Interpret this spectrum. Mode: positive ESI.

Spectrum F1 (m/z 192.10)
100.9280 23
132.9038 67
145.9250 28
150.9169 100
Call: Reads as inorganic or metal-containing ion. A better scan would help confirm this. Elutes at 8.8 min.

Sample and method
Sample origin: Mus musculus
Mass spectrometer: ABI Sciex 5600 TripleTOF
Sample metadata: genotype: wild type; treatment: untreated control; material: serum; chromatography: Reversed phase; ACQUITY UPLC BEH C18 (100 x 2.1mm,1.7um)
Title: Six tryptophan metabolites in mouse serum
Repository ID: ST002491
